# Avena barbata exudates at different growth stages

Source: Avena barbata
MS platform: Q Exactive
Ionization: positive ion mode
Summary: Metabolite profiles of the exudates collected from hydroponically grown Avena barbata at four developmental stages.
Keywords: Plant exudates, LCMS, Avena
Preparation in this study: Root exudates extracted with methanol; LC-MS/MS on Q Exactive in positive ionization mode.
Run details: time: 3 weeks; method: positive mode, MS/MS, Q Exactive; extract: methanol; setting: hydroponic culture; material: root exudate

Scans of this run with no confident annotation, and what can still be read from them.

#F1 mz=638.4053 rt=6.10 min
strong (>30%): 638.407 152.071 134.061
No confident formula. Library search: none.

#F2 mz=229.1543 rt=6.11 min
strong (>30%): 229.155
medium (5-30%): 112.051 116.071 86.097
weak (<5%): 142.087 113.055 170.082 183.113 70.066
By mass alone: 142.087 C7H12NO2+, 116.071 C5H10NO2+, 86.097 C5H12N+, 70.066 C4H8N+. Possible markers: 86.097 (leucine or isoleucine immonium). No confident formula. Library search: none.

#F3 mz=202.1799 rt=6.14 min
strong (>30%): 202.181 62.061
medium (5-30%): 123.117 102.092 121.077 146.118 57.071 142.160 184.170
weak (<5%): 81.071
By mass alone: 142.160 C9H20N+, 102.092 C5H12NO+. No confident formula. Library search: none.

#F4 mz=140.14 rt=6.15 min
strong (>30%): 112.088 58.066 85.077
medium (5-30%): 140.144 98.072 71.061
No confident formula. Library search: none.

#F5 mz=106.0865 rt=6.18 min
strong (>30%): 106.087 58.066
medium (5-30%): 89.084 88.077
By mass alone: 88.077 C4H10NO+. No confident formula. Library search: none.

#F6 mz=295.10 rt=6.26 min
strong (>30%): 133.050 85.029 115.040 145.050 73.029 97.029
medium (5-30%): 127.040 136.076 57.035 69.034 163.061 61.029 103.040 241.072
By mass alone: 127.040 C6H7O3+, 115.040 C5H7O3+, 103.040 C4H7O3+, 97.029 C5H5O2+, 85.029 C4H5O2+, 73.029 C3H5O2+, 69.034 C4H5O+, 61.029 C2H5O2+. No confident formula. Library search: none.

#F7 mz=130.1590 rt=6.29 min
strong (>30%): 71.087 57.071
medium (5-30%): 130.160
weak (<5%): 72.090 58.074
By mass alone: 71.087 C5H11+. No confident formula. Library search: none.

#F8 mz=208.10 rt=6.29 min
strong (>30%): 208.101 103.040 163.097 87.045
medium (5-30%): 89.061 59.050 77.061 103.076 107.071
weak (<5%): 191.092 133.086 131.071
By mass alone: 133.086 C6H13O3+, 107.071 C4H11O3+, 103.076 C5H11O2+, 103.040 C4H7O3+, 89.061 C4H9O2+, 87.045 C4H7O2+, 77.061 C3H9O2+. Possible markers: 89.061 (polyethylene glycol unit). No confident formula. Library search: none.

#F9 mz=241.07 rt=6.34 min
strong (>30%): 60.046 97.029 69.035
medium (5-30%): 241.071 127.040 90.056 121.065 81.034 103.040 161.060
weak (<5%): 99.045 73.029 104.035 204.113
By mass alone: 127.040 C6H7O3+, 121.065 C8H9O+, 103.040 C4H7O3+, 97.029 C5H5O2+, 90.056 C3H8NO2+, 81.034 C5H5O+, 69.035 C4H5O+. No confident formula. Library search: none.

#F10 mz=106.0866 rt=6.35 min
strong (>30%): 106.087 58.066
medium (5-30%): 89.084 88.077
By mass alone: 88.077 C4H10NO+. No confident formula. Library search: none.

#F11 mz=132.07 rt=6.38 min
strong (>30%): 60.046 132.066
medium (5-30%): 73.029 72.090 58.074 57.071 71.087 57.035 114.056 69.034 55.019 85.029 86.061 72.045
By mass alone: 71.087 C5H11+. No confident formula. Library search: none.

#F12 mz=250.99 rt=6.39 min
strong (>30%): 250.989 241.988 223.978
Reads as inorganic or metal-containing ion.

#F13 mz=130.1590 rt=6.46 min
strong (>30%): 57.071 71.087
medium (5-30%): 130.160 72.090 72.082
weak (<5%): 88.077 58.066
By mass alone: 71.087 C5H11+. No confident formula. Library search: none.

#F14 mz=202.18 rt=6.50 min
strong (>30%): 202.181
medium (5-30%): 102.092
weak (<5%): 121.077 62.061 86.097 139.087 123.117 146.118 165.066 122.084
By mass alone: 146.118 C7H16NO2+, 102.092 C5H12NO+, 86.097 C5H12N+, 62.061 C2H8NO+. Possible markers: 86.097 (leucine or isoleucine immonium). No confident formula. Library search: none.

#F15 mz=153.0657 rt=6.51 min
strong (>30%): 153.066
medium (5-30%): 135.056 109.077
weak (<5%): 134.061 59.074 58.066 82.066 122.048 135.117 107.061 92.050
By mass alone: 109.077 C6H9N2+, 107.061 C6H7N2+, 82.066 C5H8N+. No confident formula. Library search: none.

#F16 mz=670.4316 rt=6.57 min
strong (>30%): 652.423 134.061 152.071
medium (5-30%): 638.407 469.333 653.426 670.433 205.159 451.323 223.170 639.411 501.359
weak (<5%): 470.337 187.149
By mass alone: 152.071 C8H10NO2+. No confident formula. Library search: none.

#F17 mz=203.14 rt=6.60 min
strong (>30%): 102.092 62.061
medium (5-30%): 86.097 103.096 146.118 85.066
By mass alone: 102.092 C5H12NO+, 86.097 C5H12N+. Possible markers: 86.097 (leucine or isoleucine immonium). No confident formula. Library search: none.

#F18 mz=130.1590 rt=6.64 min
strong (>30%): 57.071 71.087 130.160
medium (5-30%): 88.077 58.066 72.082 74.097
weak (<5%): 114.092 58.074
By mass alone: 74.097 C4H12N+, 72.082 C4H10N+, 71.087 C5H11+. No confident formula. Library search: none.

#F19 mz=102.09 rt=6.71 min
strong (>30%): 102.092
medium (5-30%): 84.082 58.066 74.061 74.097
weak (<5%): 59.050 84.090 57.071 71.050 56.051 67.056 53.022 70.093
By mass alone: 56.051 C3H6N+. No confident formula. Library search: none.

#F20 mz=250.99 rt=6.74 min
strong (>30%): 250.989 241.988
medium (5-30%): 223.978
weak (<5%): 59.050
Reads as inorganic or metal-containing ion.

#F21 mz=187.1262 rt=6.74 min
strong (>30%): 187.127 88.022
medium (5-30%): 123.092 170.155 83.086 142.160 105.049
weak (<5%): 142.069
By mass alone: 83.086 C6H11+. No confident formula. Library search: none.

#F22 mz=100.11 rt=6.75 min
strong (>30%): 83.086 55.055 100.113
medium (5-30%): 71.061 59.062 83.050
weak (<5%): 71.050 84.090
No confident formula. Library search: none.

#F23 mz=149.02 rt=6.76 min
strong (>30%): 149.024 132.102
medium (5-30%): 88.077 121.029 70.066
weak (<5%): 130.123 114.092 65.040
By mass alone: 65.040 C5H5+. No confident formula. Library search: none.

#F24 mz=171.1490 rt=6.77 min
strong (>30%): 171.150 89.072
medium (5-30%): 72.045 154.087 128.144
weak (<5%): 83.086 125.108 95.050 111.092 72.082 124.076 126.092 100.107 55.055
By mass alone: 128.144 C8H18N+, 126.092 C7H12NO+, 125.108 C7H13N2+, 111.092 C6H11N2+, 89.072 C3H9N2O+, 83.086 C6H11+, 72.082 C4H10N+, 72.045 C3H6NO+. No confident formula. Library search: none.

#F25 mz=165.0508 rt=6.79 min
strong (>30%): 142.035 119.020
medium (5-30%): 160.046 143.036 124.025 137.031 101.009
Likely magnesium adduct ion: MgC6H9N2O2+.

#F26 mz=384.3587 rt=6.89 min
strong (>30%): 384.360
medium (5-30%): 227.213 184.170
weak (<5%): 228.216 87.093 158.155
By mass alone: 158.155 C9H20NO+, 87.093 C4H11N2+. No confident formula. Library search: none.

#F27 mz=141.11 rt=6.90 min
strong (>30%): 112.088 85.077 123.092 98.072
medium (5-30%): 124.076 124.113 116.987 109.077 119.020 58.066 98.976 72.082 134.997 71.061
No confident formula. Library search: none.

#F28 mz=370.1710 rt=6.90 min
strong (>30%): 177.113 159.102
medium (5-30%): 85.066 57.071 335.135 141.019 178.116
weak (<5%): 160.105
By mass alone: 159.102 C8H15O3+, 85.066 C5H9O+. No confident formula. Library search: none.

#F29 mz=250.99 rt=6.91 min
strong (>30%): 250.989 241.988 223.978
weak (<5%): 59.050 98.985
Reads as inorganic or metal-containing ion.
